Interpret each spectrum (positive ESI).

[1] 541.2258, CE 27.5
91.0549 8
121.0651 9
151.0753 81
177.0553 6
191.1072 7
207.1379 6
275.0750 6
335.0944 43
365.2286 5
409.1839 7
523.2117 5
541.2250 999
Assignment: By mass alone: 121.0651 C8H9O+.

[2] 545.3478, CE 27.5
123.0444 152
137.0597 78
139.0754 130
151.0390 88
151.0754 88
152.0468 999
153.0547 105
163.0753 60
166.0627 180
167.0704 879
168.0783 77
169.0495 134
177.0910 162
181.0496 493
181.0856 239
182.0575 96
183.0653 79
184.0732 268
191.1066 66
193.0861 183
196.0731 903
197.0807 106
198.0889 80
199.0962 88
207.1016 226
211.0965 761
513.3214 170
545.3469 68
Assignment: Tentative composition C32H49O7+. (p = 0.83).
Peak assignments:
- m/z 545.3469 C32H49O7+ (precursor)
- m/z 513.3214 C31H45O6+ loss of CH4O
- m/z 211.0965 C11H15O4+
- m/z 207.1016 C12H15O3+
- m/z 199.0962 C10H15O4+
- m/z 197.0807 C10H13O4+
- m/z 196.0731 C10H12O4+•
- m/z 193.0861 C11H13O3+
- m/z 191.1066 C12H15O2+
- m/z 184.0732 C9H12O4+•
- m/z 183.0653 C9H11O4+
- m/z 181.0856 C10H13O3+
- m/z 181.0496 C9H9O4+
- m/z 177.0910 C11H13O2+
- m/z 169.0495 C8H9O4+
- m/z 167.0704 C9H11O3+
- m/z 166.0627 C9H10O3+•
- m/z 163.0753 C10H11O2+
- m/z 153.0547 C8H9O3+
- m/z 152.0468 C8H8O3+•
- m/z 151.0754 C9H11O2+
- m/z 151.0390 C8H7O3+
- m/z 139.0754 C8H11O2+
- m/z 137.0597 C8H9O2+
- m/z 123.0444 C7H7O2+

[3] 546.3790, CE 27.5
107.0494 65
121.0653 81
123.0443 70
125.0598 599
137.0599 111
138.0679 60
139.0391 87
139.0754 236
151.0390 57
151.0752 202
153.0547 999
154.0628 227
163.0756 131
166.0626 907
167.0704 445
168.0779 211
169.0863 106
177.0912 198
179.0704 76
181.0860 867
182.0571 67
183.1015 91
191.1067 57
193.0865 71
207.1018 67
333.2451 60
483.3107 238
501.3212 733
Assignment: Tentative composition C32H52NO6+. (p = 0.84).
Peak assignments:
- m/z 501.3212 C30H45O6+ loss of C2H7N
- m/z 483.3107 C30H43O5+ loss of C2H9NO
- m/z 207.1018 C12H15O3+
- m/z 193.0865 C11H13O3+
- m/z 191.1067 C12H15O2+
- m/z 183.1015 C10H15O3+
- m/z 181.0860 C10H13O3+
- m/z 179.0704 C10H11O3+
- m/z 177.0912 C11H13O2+
- m/z 169.0863 C9H13O3+
- m/z 168.0779 C9H12O3+•
- m/z 167.0704 C9H11O3+
- m/z 166.0626 C9H10O3+•
- m/z 163.0756 C10H11O2+
- m/z 154.0628 C8H10O3+•
- m/z 153.0547 C8H9O3+
- m/z 151.0752 C9H11O2+
- m/z 151.0390 C8H7O3+
- m/z 139.0754 C8H11O2+
- m/z 139.0391 C7H7O3+
- m/z 137.0599 C8H9O2+
- m/z 125.0598 C7H9O2+
- m/z 123.0443 C7H7O2+
- m/z 121.0653 C8H9O+
- m/z 107.0494 C7H7O+

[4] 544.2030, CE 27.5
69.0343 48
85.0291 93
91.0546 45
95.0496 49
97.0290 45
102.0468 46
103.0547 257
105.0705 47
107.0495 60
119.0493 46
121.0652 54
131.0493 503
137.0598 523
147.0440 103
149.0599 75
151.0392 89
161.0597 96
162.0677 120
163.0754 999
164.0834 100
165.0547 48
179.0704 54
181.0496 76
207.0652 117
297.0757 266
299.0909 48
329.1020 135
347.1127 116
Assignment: Tentative formulas, best first: C24H34NO13+ (91% of fragment height). Top candidate: [M+NH4]+ of C24H30O13. If C24H34NO13+: peaks explained: 347.1127 C18H19O7+, 299.0909 C17H15O5+, 297.0757 C17H13O5+, 207.0652 C11H11O4+, 181.0496 C9H9O4+, 179.0704 C10H11O3+, 165.0547 C9H9O3+, 163.0754 C10H11O2+, 161.0597 C10H9O2+, 151.0392 C8H7O3+, 149.0599 C9H9O2+, 147.0440 C9H7O2+, 137.0598 C8H9O2+, 131.0493 C9H7O+, 121.0652 C8H9O+, 119.0493 C8H7O+, 107.0495 C7H7O+, 105.0705 C8H9+, 103.0547 C8H7+, 97.0290 C5H5O2+, 95.0496 C6H7O+, 91.0546 C7H7+, 85.0291 C4H5O2+, 69.0343 C4H5O+.

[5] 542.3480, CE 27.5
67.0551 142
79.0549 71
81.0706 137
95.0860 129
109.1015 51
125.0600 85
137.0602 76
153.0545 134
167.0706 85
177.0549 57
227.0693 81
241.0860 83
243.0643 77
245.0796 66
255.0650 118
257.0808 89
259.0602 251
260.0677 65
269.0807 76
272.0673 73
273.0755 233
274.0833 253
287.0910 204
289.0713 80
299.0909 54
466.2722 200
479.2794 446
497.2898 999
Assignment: Tentative composition C32H48NO6+. (p = 0.51).
Peak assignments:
- m/z 497.2898 C30H41O6+ loss of C2H7N
- m/z 479.2794 C30H39O5+ loss of C2H9NO
- m/z 466.2722 C29H38O5+•
- m/z 299.0909 C17H15O5+
- m/z 289.0713 C15H13O6+
- m/z 287.0910 C16H15O5+
- m/z 274.0833 C15H14O5+•
- m/z 273.0755 C15H13O5+
- m/z 269.0807 C16H13O4+
- m/z 259.0602 C14H11O5+
- m/z 257.0808 C15H13O4+
- m/z 255.0650 C15H11O4+
- m/z 241.0860 C15H13O3+
- m/z 177.0549 C10H9O3+
- m/z 167.0706 C9H11O3+
- m/z 153.0545 C8H9O3+
- m/z 137.0602 C8H9O2+
- m/z 125.0600 C7H9O2+
- m/z 109.1015 C8H13+
- m/z 95.0860 C7H11+
- m/z 81.0706 C6H9+
- m/z 79.0549 C6H7+
- m/z 67.0551 C5H7+

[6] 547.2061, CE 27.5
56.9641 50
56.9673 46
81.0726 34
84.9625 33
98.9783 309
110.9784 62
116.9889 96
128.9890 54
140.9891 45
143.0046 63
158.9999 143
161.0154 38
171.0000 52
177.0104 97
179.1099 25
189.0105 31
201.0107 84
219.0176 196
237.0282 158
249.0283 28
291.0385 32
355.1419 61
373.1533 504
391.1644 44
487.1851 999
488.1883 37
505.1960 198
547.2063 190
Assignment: Mass differences fit C2H2O to 505.1960, C2H4O2 to 487.1851.

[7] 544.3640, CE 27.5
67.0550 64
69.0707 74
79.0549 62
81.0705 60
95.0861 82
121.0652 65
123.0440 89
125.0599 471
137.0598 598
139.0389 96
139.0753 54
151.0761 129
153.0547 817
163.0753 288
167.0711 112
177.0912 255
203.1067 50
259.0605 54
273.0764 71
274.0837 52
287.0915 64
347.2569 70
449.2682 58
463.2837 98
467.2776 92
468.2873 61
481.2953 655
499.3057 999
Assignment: Tentative composition C32H50NO6+. (p = 0.69).
Peak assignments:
- m/z 499.3057 C30H43O6+ loss of C2H7N
- m/z 481.2953 C30H41O5+ loss of C2H9NO
- m/z 463.2837 C30H39O4+ loss of C2H11NO2
- m/z 449.2682 C29H37O4+ loss of C3H13NO2
- m/z 287.0915 C16H15O5+
- m/z 273.0764 C15H13O5+
- m/z 259.0605 C14H11O5+
- m/z 203.1067 C13H15O2+
- m/z 177.0912 C11H13O2+
- m/z 167.0711 C9H11O3+
- m/z 163.0753 C10H11O2+
- m/z 153.0547 C8H9O3+
- m/z 151.0761 C9H11O2+
- m/z 139.0753 C8H11O2+
- m/z 139.0389 C7H7O3+
- m/z 137.0598 C8H9O2+
- m/z 125.0599 C7H9O2+
- m/z 123.0440 C7H7O2+
- m/z 121.0652 C8H9O+
- m/z 95.0861 C7H11+
- m/z 81.0705 C6H9+
- m/z 79.0549 C6H7+
- m/z 69.0707 C5H9+
- m/z 67.0550 C5H7+

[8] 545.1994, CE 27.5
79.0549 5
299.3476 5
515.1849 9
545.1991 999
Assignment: Tentative composition C26H34NaO11+.

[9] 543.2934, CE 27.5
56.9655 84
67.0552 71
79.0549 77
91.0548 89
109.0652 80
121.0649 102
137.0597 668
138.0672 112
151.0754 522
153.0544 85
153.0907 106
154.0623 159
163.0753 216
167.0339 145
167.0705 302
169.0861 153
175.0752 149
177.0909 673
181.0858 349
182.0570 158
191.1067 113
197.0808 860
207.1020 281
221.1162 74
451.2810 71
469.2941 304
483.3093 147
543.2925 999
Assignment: Tentative composition C29H44NaO8+. (p = 0.69).
Peak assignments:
- m/z 543.2925 C29H44NaO8+ (precursor)
- m/z 451.2810 C27H40NaO4+ loss of C2H4O4
- m/z 207.1020 C12H15O3+
- m/z 197.0808 C10H13O4+
- m/z 191.1067 C12H15O2+
- m/z 182.0570 C9H10O4+•
- m/z 181.0858 C10H13O3+
- m/z 177.0909 C11H13O2+
- m/z 175.0752 C11H11O2+
- m/z 169.0861 C9H13O3+
- m/z 167.0705 C9H11O3+
- m/z 167.0339 C8H7O4+
- m/z 163.0753 C10H11O2+
- m/z 154.0623 C8H10O3+•
- m/z 153.0907 C9H13O2+
- m/z 153.0544 C8H9O3+
- m/z 151.0754 C9H11O2+
- m/z 138.0672 C8H10O2+•
- m/z 137.0597 C8H9O2+
- m/z 121.0649 C8H9O+
- m/z 109.0652 C7H9O+
- m/z 91.0548 C7H7+
- m/z 79.0549 C6H7+
- m/z 67.0552 C5H7+

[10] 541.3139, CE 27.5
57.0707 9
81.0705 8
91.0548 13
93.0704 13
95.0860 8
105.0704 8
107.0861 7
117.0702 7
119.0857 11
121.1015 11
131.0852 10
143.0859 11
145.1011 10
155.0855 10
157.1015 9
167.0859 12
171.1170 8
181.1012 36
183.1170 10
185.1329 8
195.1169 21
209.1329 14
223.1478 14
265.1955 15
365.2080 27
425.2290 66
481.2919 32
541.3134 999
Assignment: Tentative composition C30H46NaO7+. (p = 0.83).
Peak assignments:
- m/z 541.3134 C30H46NaO7+ (precursor)
- m/z 481.2919 C28H42NaO5+ loss of C2H4O2
- m/z 425.2290 C24H34NaO5+ loss of C6H12O2
- m/z 365.2080 C22H30NaO3+ loss of C8H16O4
- m/z 265.1955 C20H25+
- m/z 223.1478 C17H19+
- m/z 209.1329 C16H17+
- m/z 195.1169 C15H15+
- m/z 185.1329 C14H17+
- m/z 183.1170 C14H15+
- m/z 181.1012 C14H13+
- m/z 171.1170 C13H15+
- m/z 167.0859 C13H11+
- m/z 157.1015 C12H13+
- m/z 155.0855 C12H11+
- m/z 145.1011 C11H13+
- m/z 143.0859 C11H11+
- m/z 131.0852 C10H11+
- m/z 121.1015 C9H13+
- m/z 119.0857 C9H11+
- m/z 117.0702 C9H9+
- m/z 107.0861 C8H11+
- m/z 105.0704 C8H9+
- m/z 95.0860 C7H11+
- m/z 93.0704 C7H9+
- m/z 91.0548 C7H7+
- m/z 81.0705 C6H9+
- m/z 57.0707 C4H9+

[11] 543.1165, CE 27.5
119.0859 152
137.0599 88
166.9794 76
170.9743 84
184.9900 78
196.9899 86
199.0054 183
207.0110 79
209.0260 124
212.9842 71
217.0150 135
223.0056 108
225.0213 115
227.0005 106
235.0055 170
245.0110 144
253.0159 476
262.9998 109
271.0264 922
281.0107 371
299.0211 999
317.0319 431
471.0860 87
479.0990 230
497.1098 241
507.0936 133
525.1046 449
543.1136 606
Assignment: By mass alone: 137.0599 C8H9O2+, 119.0859 C9H11+.

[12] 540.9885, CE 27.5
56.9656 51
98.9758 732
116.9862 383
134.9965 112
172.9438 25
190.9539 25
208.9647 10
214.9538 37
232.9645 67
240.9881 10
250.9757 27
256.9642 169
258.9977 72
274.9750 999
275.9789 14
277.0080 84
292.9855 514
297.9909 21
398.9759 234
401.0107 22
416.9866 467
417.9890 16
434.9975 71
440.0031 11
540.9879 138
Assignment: Likely inorganic or metal-containing ion. (p = 0.80).

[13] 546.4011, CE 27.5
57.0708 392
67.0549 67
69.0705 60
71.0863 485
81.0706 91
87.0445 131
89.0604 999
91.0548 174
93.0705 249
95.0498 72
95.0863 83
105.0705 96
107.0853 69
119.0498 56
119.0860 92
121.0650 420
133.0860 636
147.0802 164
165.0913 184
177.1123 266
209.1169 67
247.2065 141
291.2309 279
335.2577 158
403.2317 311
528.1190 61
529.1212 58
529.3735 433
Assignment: Tentatively CCCCCCCCCc1ccc(OCCOCCOCCOCCOCCOCCOCCO)cc1 (C29H52O8, [M+NH4]+). (p = 0.53).
Peak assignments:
- m/z 529.3735 C29H53O8+ loss of NH3
- m/z 403.2317 C20H35O8+ loss of C9H21N
- m/z 247.2065 C17H27O+
- m/z 209.1169 C12H17O3+
- m/z 165.0913 C10H13O2+
- m/z 147.0802 C10H11O+
- m/z 121.0650 C8H9O+
- m/z 119.0860 C9H11+
- m/z 119.0498 C8H7O+
- m/z 107.0853 C8H11+
- m/z 105.0705 C8H9+
- m/z 95.0863 C7H11+
- m/z 95.0498 C6H7O+
- m/z 93.0705 C7H9+
- m/z 91.0548 C7H7+
- m/z 87.0445 C4H7O2+
- m/z 81.0706 C6H9+
- m/z 71.0863 C5H11+
- m/z 69.0705 C5H9+
- m/z 67.0549 C5H7+
- m/z 57.0708 C4H9+
Possible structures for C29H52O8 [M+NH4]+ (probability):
- CCCCCCCCCc1ccc(OCCOCCOCCOCCOCCOCCOCCO)cc1: 53%
- CCCCCCC(C)(C)c1ccc(OCCOCCOCCOCCOCCOCCOCCO)cc1: 9%
- CCC(C)CCC(CC)c1ccc(OCCOCCOCCOCCOCCOCCOCCO)cc1: 4%
- other: 34%

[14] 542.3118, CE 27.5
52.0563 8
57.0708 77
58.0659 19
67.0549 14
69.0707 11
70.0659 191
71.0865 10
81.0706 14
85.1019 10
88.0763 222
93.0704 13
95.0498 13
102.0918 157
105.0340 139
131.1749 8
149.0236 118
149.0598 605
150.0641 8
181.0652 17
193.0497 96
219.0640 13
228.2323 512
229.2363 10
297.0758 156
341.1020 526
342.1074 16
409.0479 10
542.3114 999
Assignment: Tentative formulas, best first: C31H44NO7+ (68% of fragment height). If C31H44NO7+: fragment formulas: 341.1020 C19H17O6+, 297.0758 C17H13O5+, 228.2323 C14H30NO+, 193.0497 C10H9O4+, 149.0598 C9H9O2+, 149.0236 C8H5O3+, 105.0340 C7H5O+, 102.0918 C5H12NO+, 88.0763 C4H10NO+, 70.0659 C4H8N+, 57.0708 C4H9+.

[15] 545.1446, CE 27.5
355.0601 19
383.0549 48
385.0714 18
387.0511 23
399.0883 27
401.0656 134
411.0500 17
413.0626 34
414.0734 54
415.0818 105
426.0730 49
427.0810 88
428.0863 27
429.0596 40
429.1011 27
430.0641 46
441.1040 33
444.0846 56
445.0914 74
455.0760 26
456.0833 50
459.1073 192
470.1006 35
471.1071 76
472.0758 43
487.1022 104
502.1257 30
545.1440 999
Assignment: Ion C30H25O10+, likely [M+H]+ of C30H24O10; structure open. (p = 0.85).
Peak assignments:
- m/z 545.1440 C30H25O10+ (precursor)
- m/z 502.1257 C28H22O9+•
- m/z 487.1022 C27H19O9+ loss of C3H6O
- m/z 471.1071 C27H19O8+ loss of C3H6O2
- m/z 470.1006 C27H18O8+•
- m/z 459.1073 C26H19O8+ loss of C4H6O2
- m/z 456.0833 C26H16O8+•
- m/z 455.0760 C26H15O8+ loss of C4H10O2
- m/z 445.0914 C25H17O8+ loss of C5H8O2
- m/z 444.0846 C25H16O8+•
- m/z 429.0596 C24H13O8+ loss of C6H12O2
- m/z 427.0810 C25H15O7+ loss of C5H10O3
- m/z 426.0730 C25H14O7+•
- m/z 415.0818 C24H15O7+ loss of C6H10O3
- m/z 414.0734 C24H14O7+•
- m/z 401.0656 C23H13O7+ loss of C7H12O3
- m/z 385.0714 C23H13O6+ loss of C7H12O4
Possible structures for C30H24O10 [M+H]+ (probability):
- Elsinochrome A, COc1c(O)c2c(=O)cc(OC)c3c4c(OC)cc(=O)c5c(O)c(OC)c6c(c(c1C(C(C)=O)C6C(C)=O)c23)c54: 46%
- COc1cc2c3cc(OC)c(O)c4c(=O)c(OC)c5c(c6c(c(OC)c(=O)c(c1O)c26)C(C(C)=O)C5C(C)=O)c43: 7%
- COc1c(O)c2c(=O)cc3c4c5c(cc(=O)c6c(O)c(OC)c(OC)c(c(c1OC)c24)c65)C(C(C)=O)C3C(C)=O: 3%
- other: 44%

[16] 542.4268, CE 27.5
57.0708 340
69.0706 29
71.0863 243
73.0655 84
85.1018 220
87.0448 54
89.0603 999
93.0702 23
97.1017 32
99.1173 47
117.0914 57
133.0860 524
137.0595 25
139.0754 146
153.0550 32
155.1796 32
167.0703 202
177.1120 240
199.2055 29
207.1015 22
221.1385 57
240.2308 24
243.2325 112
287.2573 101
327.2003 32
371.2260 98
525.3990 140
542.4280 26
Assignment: Tentatively CCCCCCCCCCCOCCOCCOCCOCCOCCOCCOCCOCCO or a related isomer (C27H56O9, [M+NH4]+). (p = 0.58).
Peak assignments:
- m/z 542.4280 C27H60NO9+ (precursor)
- m/z 525.3990 C27H57O9+ loss of NH3
- m/z 287.2573 C17H35O3+
- m/z 243.2325 C15H31O2+
- m/z 221.1385 C10H21O5+
- m/z 177.1120 C8H17O4+
- m/z 167.0703 C9H11O3+
- m/z 139.0754 C8H11O2+
- m/z 133.0860 C6H13O3+
- m/z 117.0914 C6H13O2+
- m/z 99.1173 C7H15+
- m/z 89.0603 C4H9O2+
- m/z 87.0448 C4H7O2+
- m/z 85.1018 C6H13+
- m/z 73.0655 C4H9O+
- m/z 71.0863 C5H11+
- m/z 57.0708 C4H9+
Possible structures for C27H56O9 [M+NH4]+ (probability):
- CCCCCCCCCCCOCCOCCOCCOCCOCCOCCOCCOCCO: 58%
- other: 42%

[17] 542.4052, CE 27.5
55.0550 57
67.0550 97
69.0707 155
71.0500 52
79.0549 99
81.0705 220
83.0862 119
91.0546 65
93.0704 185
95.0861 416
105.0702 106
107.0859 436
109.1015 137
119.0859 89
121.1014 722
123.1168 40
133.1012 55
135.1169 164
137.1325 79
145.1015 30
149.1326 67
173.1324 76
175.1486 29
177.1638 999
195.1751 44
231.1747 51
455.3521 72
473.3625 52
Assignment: Tentative composition C30H56NO7+. (p = 0.81).
Peak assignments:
- m/z 231.1747 C16H23O+
- m/z 195.1751 C13H23O+
- m/z 177.1638 C13H21+
- m/z 173.1324 C13H17+
- m/z 149.1326 C11H17+
- m/z 137.1325 C10H17+
- m/z 135.1169 C10H15+
- m/z 133.1012 C10H13+
- m/z 123.1168 C9H15+
- m/z 121.1014 C9H13+
- m/z 119.0859 C9H11+
- m/z 109.1015 C8H13+
- m/z 107.0859 C8H11+
- m/z 105.0702 C8H9+
- m/z 95.0861 C7H11+
- m/z 93.0704 C7H9+
- m/z 91.0546 C7H7+
- m/z 83.0862 C6H11+
- m/z 81.0705 C6H9+
- m/z 79.0549 C6H7+
- m/z 71.0500 C4H7O+
- m/z 69.0707 C5H9+
- m/z 67.0550 C5H7+
- m/z 55.0550 C4H7+

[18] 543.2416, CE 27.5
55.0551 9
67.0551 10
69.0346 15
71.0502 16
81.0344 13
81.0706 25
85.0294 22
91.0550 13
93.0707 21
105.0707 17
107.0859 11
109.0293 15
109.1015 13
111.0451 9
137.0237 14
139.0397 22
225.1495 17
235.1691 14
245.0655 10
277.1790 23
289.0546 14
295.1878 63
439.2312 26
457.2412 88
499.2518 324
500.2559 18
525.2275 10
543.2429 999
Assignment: Ion C24H40NaO12+, likely [M+Na]+ of C24H40O12; structure open. (p = 0.87).
Peak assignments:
- m/z 543.2429 C24H40NaO12+ (precursor)
- m/z 499.2518 C23H40NaO10+ loss of CO2
- m/z 457.2412 C21H38NaO9+ loss of C3H2O3
- m/z 439.2312 C21H36NaO8+ loss of C3H4O4
- m/z 295.1878 C15H28NaO4+
- m/z 277.1790 C17H25O3+
- m/z 235.1691 C15H23O2+
- m/z 225.1495 C13H21O3+
- m/z 139.0397 C7H7O3+
- m/z 137.0237 C7H5O3+
- m/z 109.1015 C8H13+
- m/z 109.0293 C6H5O2+
- m/z 105.0707 C8H9+
- m/z 93.0707 C7H9+
- m/z 91.0550 C7H7+
- m/z 85.0294 C4H5O2+
- m/z 81.0706 C6H9+
- m/z 81.0344 C5H5O+
- m/z 71.0502 C4H7O+

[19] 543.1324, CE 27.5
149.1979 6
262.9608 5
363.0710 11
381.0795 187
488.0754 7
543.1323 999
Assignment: Ion C21H28NaO15+, likely [M+Na]+ of C21H28O15; structure open. (p = 0.78).
Peak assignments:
- m/z 543.1323 C21H28NaO15+ (precursor)
- m/z 381.0795 C15H18NaO10+ loss of C6H10O5

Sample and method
Source given for the study: Ardisia japonica
Mass spectrometer: Q Exactive
Project: Reference metabolome of Ardisia japonica, several tissues, redundant spectra removed
